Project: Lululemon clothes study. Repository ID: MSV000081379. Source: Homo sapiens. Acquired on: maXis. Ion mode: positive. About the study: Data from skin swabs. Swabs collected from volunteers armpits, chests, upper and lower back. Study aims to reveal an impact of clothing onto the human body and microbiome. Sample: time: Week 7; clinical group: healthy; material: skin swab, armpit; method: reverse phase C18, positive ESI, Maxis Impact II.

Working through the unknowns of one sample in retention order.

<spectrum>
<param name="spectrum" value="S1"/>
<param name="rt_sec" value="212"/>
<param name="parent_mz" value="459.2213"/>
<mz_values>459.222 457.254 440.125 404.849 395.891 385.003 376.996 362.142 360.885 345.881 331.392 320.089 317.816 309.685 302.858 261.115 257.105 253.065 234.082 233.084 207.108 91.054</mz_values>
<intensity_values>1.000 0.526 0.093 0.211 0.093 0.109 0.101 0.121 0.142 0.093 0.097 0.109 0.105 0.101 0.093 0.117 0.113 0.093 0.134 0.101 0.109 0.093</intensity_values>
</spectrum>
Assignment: Ion formula C20H36NaO10+; adduct and structure open. This ion alone may not settle the call. Much of the strong signal is not assigned to this ion.

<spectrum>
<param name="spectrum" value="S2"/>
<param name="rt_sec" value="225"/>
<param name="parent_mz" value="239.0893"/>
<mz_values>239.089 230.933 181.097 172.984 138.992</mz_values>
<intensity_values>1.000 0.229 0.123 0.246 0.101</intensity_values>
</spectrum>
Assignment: Tentative composition C10H16NaO5+. This ion alone may not settle the call.

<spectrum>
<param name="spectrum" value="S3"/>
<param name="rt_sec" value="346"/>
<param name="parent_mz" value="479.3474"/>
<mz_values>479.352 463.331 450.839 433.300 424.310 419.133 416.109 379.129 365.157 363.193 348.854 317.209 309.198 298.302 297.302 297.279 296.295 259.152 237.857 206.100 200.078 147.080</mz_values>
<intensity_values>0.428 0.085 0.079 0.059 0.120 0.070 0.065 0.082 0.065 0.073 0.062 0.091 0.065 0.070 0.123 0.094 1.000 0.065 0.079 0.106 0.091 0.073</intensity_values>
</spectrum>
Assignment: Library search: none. Formula candidates: C27H47N2O5+ (score 0.09, explains 58%).

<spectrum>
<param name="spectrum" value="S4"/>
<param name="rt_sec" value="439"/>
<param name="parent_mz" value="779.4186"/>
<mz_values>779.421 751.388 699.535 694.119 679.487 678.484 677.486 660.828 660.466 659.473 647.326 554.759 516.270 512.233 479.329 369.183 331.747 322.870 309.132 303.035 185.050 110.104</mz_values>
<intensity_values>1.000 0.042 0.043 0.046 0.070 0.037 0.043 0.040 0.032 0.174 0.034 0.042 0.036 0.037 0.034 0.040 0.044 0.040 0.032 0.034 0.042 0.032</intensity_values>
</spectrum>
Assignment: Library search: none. No formula scored well. Mass differences fit C2H4 to 751.388.

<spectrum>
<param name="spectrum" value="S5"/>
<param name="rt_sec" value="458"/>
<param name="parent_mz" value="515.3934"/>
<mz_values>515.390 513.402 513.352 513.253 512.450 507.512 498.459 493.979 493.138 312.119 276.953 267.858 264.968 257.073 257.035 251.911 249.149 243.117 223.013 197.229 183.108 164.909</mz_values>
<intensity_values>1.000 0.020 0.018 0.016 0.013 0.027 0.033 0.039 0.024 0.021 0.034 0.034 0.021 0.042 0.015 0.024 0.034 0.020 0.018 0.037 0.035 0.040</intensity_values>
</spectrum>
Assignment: Ion formula C27H56NaO7+; adduct and structure open. This ion alone may not settle the call.
